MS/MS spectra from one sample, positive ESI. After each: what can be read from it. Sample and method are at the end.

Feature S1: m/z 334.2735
60.0446 48 C2H6NO+
67.0544 67 C5H7+
70.0652 72 C4H8N+
79.0542 35 C6H7+
81.0700 71 C6H9+
82.0651 38 C5H8N+
86.0964 152 C5H12N+
93.0699 44 C7H9+
94.0652 99 C6H8N+
95.0855 57 C7H11+
107.0856 33 C8H11+
108.0809 63 C7H10N+
120.0807 57 C8H10N+
121.0287 80 C7H5O2+
122.0966 32 C8H12N+
134.0964 43 C9H12N+
136.1122 249 C9H14N+
146.0600 31 C9H8NO+
157.1336 87
167.0340 42
179.0338 32
185.1288 32
188.0710 45
197.0449 30
264.1969 32 C16H26NO2+
274.0921 113
302.2479 40 C20H32NO+
334.2741 999 C21H36NO2+ (precursor)
Result: The ion is C21H36NO2+. A better scan would help confirm this. Retention 3.4 min.

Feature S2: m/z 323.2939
55.0546 650 C4H7+
57.0702 365 C4H9+
67.0544 687 C5H7+
69.0700 999 C5H9+
79.0543 191 C6H7+
81.0699 929 C6H9+
83.0855 759 C6H11+
91.0542 228 C7H7+
93.0699 324 C7H9+
95.0856 961 C7H11+
97.0647 228 C6H9O+
97.1012 605 C7H13+
105.0699 222 C8H9+
107.0855 312 C8H11+
109.1012 559 C8H13+
111.0805 159 C7H11O+
111.1168 261 C8H15+
119.0856 282 C9H11+
121.1012 328 C9H13+
123.1166 246 C9H15+
133.1014 403 C10H13+
135.1168 214 C10H15+
147.1171 256 C11H15+
149.1324 176 C11H17+
161.1328 149 C12H17+
175.1482 168 C13H19+
273.2577 822 C20H33+
291.2681 697 C20H35O+
Result: A weak lead: FA 20:1;O methyl ester, C21H40O3, [M+H-H2O]+. Retention 3.6 min.

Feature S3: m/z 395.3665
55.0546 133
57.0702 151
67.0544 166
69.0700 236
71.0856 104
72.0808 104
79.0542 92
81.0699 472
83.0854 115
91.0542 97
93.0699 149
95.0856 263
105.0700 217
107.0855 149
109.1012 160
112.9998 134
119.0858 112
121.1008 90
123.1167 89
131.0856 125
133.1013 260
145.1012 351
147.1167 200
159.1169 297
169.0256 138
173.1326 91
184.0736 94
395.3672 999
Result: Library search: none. No confident formula. Small ions: 173.1326 C13H17+, 159.1169 C12H15+, 147.1167 C11H15+, 145.1012 C11H13+, 133.1013 C10H13+, 131.0856 C10H11+, 123.1167 C9H15+, 121.1008 C9H13+, 119.0858 C9H11+, 109.1012 C8H13+, 107.0855 C8H11+, 105.0700 C8H9+, 95.0856 C7H11+, 93.0699 C7H9+, 91.0542 C7H7+, 83.0854 C6H11+, 81.0699 C6H9+, 79.0542 C6H7+, 72.0808 C4H10N+, 71.0856 C5H11+, 69.0700 C5H9+, 67.0544 C5H7+, 57.0702 C4H9+, 55.0546 C4H7+. Retention 3.5 min.

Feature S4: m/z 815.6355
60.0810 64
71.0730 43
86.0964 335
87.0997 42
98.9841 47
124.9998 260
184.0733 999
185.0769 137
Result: A weak lead: PC 38:2, C46H88NO8P, [M+H]+. The selected precursor is its M+1 isotope peak. Retention 3.9 min.

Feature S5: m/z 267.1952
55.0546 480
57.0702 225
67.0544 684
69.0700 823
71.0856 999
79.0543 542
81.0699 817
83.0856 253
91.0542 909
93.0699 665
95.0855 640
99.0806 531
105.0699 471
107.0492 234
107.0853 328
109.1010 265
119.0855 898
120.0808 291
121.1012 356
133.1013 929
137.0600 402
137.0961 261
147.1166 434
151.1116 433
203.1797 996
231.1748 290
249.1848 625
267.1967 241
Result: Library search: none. No confident formula. Precursor loses H2O to 249.1848, 2 H2O to 231.1748, CH2O2 + H2O to 203.1797. Small ions: 151.1116 C10H15O+, 147.1166 C11H15+, 137.0961 C9H13O+, 137.0600 C8H9O2+, 133.1013 C10H13+, 121.1012 C9H13+, 119.0855 C9H11+, 109.1010 C8H13+, 107.0853 C8H11+, 107.0492 C7H7O+, 105.0699 C8H9+, 99.0806 C6H11O+, 95.0855 C7H11+, 93.0699 C7H9+, 91.0542 C7H7+, 83.0856 C6H11+, 81.0699 C6H9+, 79.0543 C6H7+, 71.0856 C5H11+, 69.0700 C5H9+, 67.0544 C5H7+, 57.0702 C4H9+, 55.0546 C4H7+. Retention 3.0 min.

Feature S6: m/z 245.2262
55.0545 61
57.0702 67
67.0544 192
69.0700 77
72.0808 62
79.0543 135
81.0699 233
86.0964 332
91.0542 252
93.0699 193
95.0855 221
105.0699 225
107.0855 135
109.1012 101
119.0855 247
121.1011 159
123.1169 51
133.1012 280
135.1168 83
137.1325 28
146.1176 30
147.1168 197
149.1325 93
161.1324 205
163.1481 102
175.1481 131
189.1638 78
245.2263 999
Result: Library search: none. No confident formula. Precursor loses C4H8 to 189.1638. Small ions: 163.1481 C12H19+, 161.1324 C12H17+, 149.1325 C11H17+, 147.1168 C11H15+, 137.1325 C10H17+, 135.1168 C10H15+, 133.1012 C10H13+, 123.1169 C9H15+, 121.1011 C9H13+, 119.0855 C9H11+, 109.1012 C8H13+, 107.0855 C8H11+, 105.0699 C8H9+, 95.0855 C7H11+, 93.0699 C7H9+, 91.0542 C7H7+, 81.0699 C6H9+, 79.0543 C6H7+, 69.0700 C5H9+, 67.0544 C5H7+, 57.0702 C4H9+, 55.0545 C4H7+. Retention 3.5 min.

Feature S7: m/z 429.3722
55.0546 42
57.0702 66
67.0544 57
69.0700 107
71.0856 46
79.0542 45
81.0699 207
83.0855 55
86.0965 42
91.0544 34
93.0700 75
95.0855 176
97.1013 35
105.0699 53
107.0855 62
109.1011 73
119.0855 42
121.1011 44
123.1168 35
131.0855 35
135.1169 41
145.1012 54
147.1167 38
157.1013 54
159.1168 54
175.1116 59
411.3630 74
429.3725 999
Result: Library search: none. No confident formula. Precursor loses H2O to 411.3630. Small ions: 159.1168 C12H15+, 157.1013 C12H13+, 147.1167 C11H15+, 145.1012 C11H13+, 135.1169 C10H15+, 131.0855 C10H11+, 123.1168 C9H15+, 121.1011 C9H13+, 119.0855 C9H11+, 109.1011 C8H13+, 107.0855 C8H11+, 105.0699 C8H9+, 97.1013 C7H13+, 95.0855 C7H11+, 93.0700 C7H9+, 91.0544 C7H7+, 86.0965 C5H12N+, 83.0855 C6H11+, 81.0699 C6H9+, 79.0542 C6H7+, 71.0856 C5H11+, 69.0700 C5H9+, 67.0544 C5H7+, 57.0702 C4H9+, 55.0546 C4H7+. Retention 3.5 min.

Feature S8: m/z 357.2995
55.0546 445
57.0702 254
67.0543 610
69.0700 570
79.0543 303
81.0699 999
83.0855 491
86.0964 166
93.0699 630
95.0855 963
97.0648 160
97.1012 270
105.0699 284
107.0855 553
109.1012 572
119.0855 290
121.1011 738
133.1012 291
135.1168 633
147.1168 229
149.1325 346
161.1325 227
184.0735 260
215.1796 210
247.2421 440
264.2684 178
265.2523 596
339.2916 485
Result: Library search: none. No confident formula. Small ions: 149.1325 C11H17+, 147.1168 C11H15+, 135.1168 C10H15+, 133.1012 C10H13+, 121.1011 C9H13+, 119.0855 C9H11+, 109.1012 C8H13+, 107.0855 C8H11+, 105.0699 C8H9+, 97.1012 C7H13+, 97.0648 C6H9O+, 95.0855 C7H11+, 93.0699 C7H9+, 86.0964 C5H12N+, 83.0855 C6H11+, 81.0699 C6H9+, 79.0543 C6H7+, 69.0700 C5H9+, 67.0543 C5H7+, 57.0702 C4H9+, 55.0546 C4H7+. Retention 3.2 min.

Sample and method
Organism or sample type: Mus musculus
MS platform: Q Exactive
Method: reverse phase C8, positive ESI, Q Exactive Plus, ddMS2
Treatment: Trypanosoma cruzi infection
Material: cecum tissue
Time: 89 days post infection
Health: Chagas disease
Project: Mice GIMap Large-Intestine Positive
